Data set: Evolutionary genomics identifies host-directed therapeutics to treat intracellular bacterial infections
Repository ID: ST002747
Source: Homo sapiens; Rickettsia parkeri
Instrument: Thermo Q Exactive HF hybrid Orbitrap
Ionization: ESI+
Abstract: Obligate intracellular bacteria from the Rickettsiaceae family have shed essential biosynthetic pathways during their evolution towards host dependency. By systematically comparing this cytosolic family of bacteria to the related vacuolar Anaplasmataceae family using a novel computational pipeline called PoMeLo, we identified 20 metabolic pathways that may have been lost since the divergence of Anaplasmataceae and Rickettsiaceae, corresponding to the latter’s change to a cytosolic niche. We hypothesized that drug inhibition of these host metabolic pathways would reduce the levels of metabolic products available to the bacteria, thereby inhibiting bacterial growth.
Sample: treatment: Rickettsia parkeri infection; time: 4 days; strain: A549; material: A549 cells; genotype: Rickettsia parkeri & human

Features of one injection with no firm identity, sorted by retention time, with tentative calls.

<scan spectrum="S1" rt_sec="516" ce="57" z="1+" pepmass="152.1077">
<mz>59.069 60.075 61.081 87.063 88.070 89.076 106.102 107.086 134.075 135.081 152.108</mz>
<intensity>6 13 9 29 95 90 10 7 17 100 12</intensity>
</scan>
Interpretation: Neutral losses: NH3 to 135.081, CH2O2 to 106.102.

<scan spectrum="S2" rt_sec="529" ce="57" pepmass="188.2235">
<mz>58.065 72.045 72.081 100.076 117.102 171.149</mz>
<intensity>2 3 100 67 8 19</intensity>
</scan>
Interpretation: Not annotated. The spectrum may be mixed.

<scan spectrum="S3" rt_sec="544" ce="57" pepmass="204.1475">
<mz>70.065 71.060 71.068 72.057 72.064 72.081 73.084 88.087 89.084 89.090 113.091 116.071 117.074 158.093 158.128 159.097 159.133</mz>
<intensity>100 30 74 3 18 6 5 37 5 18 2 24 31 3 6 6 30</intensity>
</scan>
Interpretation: By mass alone: 88.087 C3H10N3+, 72.081 C4H10N+, 71.060 C3H7N2+, 70.065 C4H8N+. The spectrum may be mixed.

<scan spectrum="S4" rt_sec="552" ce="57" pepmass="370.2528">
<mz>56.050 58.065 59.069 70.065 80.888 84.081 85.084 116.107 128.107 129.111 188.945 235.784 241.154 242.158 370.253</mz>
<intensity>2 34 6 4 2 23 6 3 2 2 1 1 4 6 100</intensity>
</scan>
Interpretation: Tentative composition C18H33N4O4+. The selected precursor is its M+1 isotope peak.

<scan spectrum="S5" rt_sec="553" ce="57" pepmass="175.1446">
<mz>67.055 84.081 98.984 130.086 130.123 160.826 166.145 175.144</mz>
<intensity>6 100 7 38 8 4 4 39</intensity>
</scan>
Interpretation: Likely N6,N6-Dimethyllysine, CN(C)CCCCC(N)C(=O)O (C8H18N2O2, [M+H]+). Class: Carboxylic acids and derivatives.
Possible structures for C8H18N2O2 [M+H]+ (probability): N6,N6-Dimethyllysine, CN(C)CCCCC(N)C(=O)O, p=78%; none of these, p=22%
Peak formulas, by exact mass: 67.055 = C5H7+; 84.081 = C5H10N+; 130.086 = C6H12NO2+; 130.123 = C7H16NO+; 175.144 = C8H19N2O2+ precursor

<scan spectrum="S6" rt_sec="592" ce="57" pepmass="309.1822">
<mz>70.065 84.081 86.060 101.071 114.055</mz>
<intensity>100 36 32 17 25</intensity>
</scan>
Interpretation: By mass alone: 114.055 C5H8NO2+, 101.071 C4H9N2O+, 86.060 C4H8NO+, 84.081 C5H10N+, 70.065 C4H8N+.

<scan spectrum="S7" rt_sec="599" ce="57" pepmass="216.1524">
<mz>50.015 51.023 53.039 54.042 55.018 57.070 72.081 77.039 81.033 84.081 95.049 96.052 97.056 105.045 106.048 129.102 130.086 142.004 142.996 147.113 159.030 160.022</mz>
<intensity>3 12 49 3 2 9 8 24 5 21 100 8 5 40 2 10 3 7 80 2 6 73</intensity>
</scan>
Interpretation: By mass alone: 84.081 C5H10N+, 72.081 C4H10N+, 57.070 C4H9+, 53.039 C4H5+. The spectrum may be mixed.

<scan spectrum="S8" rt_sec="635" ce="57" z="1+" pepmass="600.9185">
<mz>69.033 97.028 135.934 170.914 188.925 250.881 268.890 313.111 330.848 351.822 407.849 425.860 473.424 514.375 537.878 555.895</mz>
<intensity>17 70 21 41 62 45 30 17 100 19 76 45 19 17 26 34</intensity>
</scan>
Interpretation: Likely inorganic or metal-containing ion.
